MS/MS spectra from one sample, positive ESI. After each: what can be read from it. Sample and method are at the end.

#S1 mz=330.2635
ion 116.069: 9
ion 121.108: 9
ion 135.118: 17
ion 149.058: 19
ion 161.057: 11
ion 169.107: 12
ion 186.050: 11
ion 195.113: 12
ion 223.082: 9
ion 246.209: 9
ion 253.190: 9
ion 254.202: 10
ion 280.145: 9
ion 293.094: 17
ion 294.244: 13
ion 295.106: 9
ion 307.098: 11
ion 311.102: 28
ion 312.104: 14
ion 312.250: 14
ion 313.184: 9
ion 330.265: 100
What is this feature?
Ion formula probably C18H36NO4+. Retention time: 3.3 min.

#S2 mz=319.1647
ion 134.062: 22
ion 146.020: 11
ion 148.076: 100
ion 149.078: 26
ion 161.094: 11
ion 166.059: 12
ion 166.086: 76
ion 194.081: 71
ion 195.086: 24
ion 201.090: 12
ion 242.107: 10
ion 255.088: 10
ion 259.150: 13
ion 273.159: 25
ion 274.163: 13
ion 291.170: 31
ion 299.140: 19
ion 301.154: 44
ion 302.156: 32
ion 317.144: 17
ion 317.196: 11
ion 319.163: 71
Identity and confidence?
Precursor loses H2O to 301.154, CO to 291.170, CH2O2 to 273.159. Main product ions: 194.081 C10H12NO3+, 166.086 C9H12NO2+, 148.076 C9H10NO+. C17H23N2O4+; most likely C17H22N2O4 as [M+H]+. No structure assigned. Retention time: 3.3 min.

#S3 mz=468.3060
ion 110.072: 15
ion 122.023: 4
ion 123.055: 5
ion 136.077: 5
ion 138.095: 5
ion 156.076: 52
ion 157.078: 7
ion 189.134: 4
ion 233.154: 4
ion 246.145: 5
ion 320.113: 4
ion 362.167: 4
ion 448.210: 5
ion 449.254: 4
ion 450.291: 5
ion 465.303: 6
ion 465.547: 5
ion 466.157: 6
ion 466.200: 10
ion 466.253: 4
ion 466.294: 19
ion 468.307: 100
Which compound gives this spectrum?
Fragment formulas: 246.145 C10H20N3O4+, 233.154 C15H21O2+, 156.076 C6H10N3O2+, 123.055 C6H7N2O+, 122.023 C6H4NO2+, 110.072 C5H8N3+. Ion formula probably C24H42N3O6+. Class: Carboxylic acids and derivatives. Retention time: 3.3 min.
Ranked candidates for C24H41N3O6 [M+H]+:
CCCCCCCCC1OOC(CCCCCCCC(=O)NC(Cc2cnc[nH]2)C(=O)O)O1 (in silico) (11%)
not listed (89%)

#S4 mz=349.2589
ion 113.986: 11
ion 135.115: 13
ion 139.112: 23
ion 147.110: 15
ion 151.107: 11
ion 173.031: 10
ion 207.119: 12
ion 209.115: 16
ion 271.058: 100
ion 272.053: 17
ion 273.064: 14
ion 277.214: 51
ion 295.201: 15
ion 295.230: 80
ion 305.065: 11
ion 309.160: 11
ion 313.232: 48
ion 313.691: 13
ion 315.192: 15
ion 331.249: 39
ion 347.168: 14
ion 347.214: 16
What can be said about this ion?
Precursor loses H2O to 331.249. Ion formula probably C18H37O6+. A better scan would help confirm this. Much of the strong signal is not assigned to this ion. Retention time: 3.4 min.

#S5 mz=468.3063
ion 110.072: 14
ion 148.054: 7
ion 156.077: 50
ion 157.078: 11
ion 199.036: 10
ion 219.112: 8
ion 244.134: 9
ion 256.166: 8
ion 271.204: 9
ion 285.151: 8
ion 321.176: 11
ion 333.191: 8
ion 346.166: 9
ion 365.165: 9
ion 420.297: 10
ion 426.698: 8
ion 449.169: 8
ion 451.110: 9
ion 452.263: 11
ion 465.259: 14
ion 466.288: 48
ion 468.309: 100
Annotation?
Small ions: 156.077 C6H10N3O2+. Formula: undetermined. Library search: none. Retention time: 3.4 min.

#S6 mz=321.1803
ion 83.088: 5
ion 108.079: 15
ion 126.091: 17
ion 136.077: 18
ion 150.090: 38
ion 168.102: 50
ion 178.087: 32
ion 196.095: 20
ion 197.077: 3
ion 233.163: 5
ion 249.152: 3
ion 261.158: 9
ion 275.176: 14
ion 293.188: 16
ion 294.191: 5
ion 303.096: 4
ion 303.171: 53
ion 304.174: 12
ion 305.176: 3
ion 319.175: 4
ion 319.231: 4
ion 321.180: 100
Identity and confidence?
Precursor loses CH2O2 to 275.176, C2H4O2 to 261.158. Composition C17H25N2O4+; not identified further. A better scan would help confirm this. Retention time: 3.4 min.

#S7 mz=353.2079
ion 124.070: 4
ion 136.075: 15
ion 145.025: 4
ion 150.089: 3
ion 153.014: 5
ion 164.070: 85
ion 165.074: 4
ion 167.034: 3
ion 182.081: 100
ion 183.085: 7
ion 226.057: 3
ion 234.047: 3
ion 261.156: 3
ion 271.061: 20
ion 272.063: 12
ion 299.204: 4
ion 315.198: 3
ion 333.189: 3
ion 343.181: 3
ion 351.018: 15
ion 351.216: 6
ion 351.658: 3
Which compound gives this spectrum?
Ion formula probably C18H29N2O5+. A better scan would help confirm this. Retention time: 3.4 min.

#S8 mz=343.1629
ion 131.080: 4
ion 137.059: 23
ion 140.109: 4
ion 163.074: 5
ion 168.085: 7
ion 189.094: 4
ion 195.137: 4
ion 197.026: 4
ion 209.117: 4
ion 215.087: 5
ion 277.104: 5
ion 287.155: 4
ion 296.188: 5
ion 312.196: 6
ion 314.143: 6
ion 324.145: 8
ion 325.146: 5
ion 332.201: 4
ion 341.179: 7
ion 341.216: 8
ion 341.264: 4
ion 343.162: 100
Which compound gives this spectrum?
Composition C17H24N2NaO4+; not identified further. This ion alone may not settle the call. Retention time: 3.4 min.

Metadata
Sample origin: Mus musculus
MS platform: maXis
Treatment: poly I:C, Streptococcus
Material: feces
Title: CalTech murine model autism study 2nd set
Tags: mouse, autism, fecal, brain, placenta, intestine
